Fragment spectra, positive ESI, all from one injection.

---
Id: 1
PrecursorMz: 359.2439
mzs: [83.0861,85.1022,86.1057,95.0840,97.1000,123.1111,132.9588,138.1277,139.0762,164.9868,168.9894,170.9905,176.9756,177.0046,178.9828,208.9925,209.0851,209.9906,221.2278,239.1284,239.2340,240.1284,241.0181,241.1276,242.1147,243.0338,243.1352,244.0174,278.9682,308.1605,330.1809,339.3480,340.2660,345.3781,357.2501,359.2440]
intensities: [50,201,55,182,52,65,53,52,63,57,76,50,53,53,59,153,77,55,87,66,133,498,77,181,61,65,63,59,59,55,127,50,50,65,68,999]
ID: Fragments with one fitting formula: 139.0762 C8H11O2+, 138.1277 C9H16N+, 83.0861 C6H11+. No confident formula. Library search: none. Retention time: 9.5 min.

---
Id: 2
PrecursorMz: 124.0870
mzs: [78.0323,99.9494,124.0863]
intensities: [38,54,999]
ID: Tentative composition C6H10N3+. A better scan would help confirm this. Retention time: 9.5 min.

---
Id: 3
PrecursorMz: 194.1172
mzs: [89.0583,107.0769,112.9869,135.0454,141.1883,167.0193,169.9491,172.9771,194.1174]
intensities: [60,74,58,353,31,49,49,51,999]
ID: Tentative composition C11H16NO2+. Retention time: 9.5 min.

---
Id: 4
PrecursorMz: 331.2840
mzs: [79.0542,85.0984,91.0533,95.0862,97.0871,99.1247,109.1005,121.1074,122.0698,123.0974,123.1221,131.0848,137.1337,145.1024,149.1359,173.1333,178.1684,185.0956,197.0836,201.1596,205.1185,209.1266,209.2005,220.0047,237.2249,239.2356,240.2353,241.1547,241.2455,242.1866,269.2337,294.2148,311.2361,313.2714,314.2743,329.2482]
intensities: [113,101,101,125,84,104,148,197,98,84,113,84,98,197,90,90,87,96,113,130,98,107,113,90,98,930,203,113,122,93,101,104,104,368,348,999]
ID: Ion formula C19H39O4+; adduct and structure open. Some main peaks are unassigned, so the spectrum may be mixed. Retention time: 9.6 min.

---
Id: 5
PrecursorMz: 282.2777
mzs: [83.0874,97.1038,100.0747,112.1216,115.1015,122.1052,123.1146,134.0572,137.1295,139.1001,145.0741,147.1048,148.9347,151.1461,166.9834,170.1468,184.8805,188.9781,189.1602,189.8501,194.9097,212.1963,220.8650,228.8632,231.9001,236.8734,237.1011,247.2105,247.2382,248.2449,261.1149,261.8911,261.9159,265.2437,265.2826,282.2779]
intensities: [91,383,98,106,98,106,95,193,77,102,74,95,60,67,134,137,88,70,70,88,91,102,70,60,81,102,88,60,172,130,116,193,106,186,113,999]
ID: Ion formula C18H36NO+; adduct and structure open. A better scan would help confirm this. Some main peaks are unassigned, so the spectrum may be mixed. Retention time: 9.7 min.

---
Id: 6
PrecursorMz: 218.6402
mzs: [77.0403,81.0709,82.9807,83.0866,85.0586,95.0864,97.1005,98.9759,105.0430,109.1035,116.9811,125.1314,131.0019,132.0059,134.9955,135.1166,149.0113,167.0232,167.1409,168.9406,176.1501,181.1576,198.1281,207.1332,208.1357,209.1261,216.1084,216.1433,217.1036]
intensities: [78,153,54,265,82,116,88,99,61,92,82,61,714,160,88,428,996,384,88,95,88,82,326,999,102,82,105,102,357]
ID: No confident formula. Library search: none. Retention time: 9.7 min.

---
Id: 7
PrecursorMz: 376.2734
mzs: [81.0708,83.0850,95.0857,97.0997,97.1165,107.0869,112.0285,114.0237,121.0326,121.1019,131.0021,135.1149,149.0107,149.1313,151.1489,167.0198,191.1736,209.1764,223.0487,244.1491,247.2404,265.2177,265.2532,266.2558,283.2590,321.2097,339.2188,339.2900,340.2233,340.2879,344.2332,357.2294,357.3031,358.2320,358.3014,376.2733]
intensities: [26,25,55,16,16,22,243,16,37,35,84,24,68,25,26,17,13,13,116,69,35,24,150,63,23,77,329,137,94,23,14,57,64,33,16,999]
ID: Fragments with one fitting formula: 151.1489 C11H19+, 121.1019 C9H13+, 95.0857 C7H11+, 83.0850 C6H11+, 81.0708 C6H9+. No confident formula. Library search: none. Retention time: 9.7 min.

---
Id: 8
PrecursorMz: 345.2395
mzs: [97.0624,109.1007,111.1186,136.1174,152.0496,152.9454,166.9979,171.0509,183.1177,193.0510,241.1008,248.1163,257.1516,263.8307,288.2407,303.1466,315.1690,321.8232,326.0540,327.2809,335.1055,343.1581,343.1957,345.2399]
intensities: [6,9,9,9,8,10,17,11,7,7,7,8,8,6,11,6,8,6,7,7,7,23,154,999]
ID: Tentative composition C22H33O3+. A better scan would help confirm this. Retention time: 9.8 min.

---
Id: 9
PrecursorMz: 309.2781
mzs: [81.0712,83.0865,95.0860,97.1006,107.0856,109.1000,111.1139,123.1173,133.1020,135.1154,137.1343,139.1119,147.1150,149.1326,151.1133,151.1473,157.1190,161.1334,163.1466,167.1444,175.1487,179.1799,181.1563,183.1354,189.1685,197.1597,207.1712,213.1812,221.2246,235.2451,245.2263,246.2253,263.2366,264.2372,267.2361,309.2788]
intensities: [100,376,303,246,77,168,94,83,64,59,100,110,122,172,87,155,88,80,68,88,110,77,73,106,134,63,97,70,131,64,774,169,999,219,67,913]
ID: Tentatively the lipid FA 18:2 ethyl ester (C20H36O2, [M+H]+). A better scan would help confirm this. Estimated probability 0.68. Retention time: 9.8 min.
Peak formulas, by exact mass: 95.0860 C7H11+; 97.1006 C7H13+; 107.0856 C8H11+; 123.1173 C9H15+ (loss of C11H22O2); 133.1020 C10H13+ (loss of C10H24O2); 139.1119 C9H15O+ (loss of C11H22O); 149.1326 C11H17+ (loss of C9H20O2); 151.1473 C11H19+ (loss of C9H18O2); 179.1799 C13H23+ (loss of C7H14O2); 245.2263 C18H29+ (loss of C2H8O2); 263.2366 C18H31O+ (loss of C2H6O); 309.2788 precursor

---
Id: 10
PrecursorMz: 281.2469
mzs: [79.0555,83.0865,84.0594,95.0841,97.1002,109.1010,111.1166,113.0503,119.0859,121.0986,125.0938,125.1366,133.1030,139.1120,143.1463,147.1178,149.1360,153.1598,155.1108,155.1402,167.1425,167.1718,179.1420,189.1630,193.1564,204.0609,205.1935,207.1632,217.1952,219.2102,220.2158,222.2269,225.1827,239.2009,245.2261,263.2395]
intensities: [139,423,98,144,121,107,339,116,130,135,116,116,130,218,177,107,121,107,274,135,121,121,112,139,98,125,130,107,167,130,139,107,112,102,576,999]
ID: Ion formula C18H33O2+; adduct and structure open. Retention time: 9.8 min.

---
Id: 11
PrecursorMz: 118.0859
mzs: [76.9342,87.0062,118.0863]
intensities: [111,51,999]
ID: Tentative composition C5H12NO2+. A better scan would help confirm this. Retention time: 9.9 min.

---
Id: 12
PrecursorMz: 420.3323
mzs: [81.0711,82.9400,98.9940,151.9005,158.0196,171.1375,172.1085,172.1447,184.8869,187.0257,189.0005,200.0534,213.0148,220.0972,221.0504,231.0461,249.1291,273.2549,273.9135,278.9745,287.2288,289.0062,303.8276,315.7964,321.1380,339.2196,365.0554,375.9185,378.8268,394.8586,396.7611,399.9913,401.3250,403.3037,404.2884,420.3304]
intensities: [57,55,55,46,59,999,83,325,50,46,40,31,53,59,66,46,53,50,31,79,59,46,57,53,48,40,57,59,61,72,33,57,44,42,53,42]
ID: Likely Triethylene glycol bis(2-ethylhexanoate), CCCCC(CC)C(=O)OCCOCCOCCOC(=O)C(CC)CCCC or a close isomer (C22H42O6, [M+NH4]+). A better scan would help confirm this. Estimated probability 0.70. Retention time: 10.0 min.
Peak formulas, by exact mass: 171.1375 C10H19O2+; 403.3037 C22H43O6+ (loss of NH3); 420.3304 precursor
Chance of each structure for C22H42O6 [M+NH4]+: Triethylene glycol bis(2-ethylhexanoate), CCCCC(CC)C(=O)OCCOCCOCCOC(=O)C(CC)CCCC, p=0.33; something else, p=0.67

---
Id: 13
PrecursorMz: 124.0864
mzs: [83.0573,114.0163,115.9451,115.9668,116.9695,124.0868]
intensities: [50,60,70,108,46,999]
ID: Ion formula C6H10N3+; adduct and structure open. A better scan would help confirm this. Retention time: 10.1 min.

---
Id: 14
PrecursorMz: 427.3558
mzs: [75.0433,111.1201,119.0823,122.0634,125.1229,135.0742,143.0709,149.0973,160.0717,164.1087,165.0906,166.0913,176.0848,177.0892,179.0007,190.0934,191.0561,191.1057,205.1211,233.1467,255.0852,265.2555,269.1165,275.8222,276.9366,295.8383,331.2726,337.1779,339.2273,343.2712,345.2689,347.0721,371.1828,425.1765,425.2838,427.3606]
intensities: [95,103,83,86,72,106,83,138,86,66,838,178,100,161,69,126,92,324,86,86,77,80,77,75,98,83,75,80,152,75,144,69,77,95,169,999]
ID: Fragments with one fitting formula: 143.0709 C7H11O3+, 75.0433 C3H7O2+. Candidate ion formulas, none certain: C29H47O2+ (score 0.21, explains 28%). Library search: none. Retention time: 10.1 min.

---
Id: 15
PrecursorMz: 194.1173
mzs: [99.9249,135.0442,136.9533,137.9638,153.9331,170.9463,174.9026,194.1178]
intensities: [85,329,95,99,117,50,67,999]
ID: Tentative composition C11H16NO2+. Retention time: 10.1 min.

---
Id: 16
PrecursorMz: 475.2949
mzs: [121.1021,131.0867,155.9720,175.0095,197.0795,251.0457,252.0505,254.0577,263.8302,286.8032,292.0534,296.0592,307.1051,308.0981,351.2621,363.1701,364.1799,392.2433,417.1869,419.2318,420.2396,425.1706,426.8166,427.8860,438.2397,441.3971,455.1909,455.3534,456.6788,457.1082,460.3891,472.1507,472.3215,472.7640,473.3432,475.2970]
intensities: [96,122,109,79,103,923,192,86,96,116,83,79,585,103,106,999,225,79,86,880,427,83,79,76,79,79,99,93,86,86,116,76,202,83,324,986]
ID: Tentative composition C28H44O4P+. A better scan would help confirm this. Estimated probability 0.88. Retention time: 10.1 min.
Peak formulas, by exact mass: 121.1021 C9H13+; 251.0457 C12H12O4P+; 363.1701 C20H28O4P+ (loss of C8H16); 364.1799 C20H29O4P+•; 419.2318 C24H36O4P+ (loss of C4H8); 420.2396 C24H37O4P+•; 475.2970 precursor
Chance of each structure for C28H43O4P [M+H]+: CC(C)(C)CC(C)(C)c1ccc(OP(=O)(O)Oc2ccc(C(C)(C)CC(C)(C)C)cc2)cc1, p=0.18; bis(2,4-ditert-butylphenyl) hydrogen phosphate, CC(C)(C)c1ccc(OP(=O)(O)Oc2ccc(C(C)(C)C)cc2C(C)(C)C)c(C(C)(C)C)c1, p=0.06; 2-hexyldecyl diphenyl phosphate, CCCCCCCCC(CCCCCC)COP(=O)(Oc1ccccc1)Oc1ccccc1, p=0.05; bis(4-octylphenyl) hydrogen phosphate, CCCCCCCCc1ccc(OP(=O)(O)Oc2ccc(CCCCCCCC)cc2)cc1, p=0.04; something else, p=0.67

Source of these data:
Organism or sample type: Mus musculus
MS platform: maXis
Preparation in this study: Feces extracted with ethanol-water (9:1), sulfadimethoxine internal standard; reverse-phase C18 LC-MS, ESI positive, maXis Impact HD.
Run details: treatment: high-fat diet; health: NASH, obesity, HCC; strain: C57Bl/6; method: reverse phase C18, ESI positive, maXis Impact HD; time: 11 months; extract: ethanol-water (9:1); antibiotics: none; material: feces; genotype: wild type
Study: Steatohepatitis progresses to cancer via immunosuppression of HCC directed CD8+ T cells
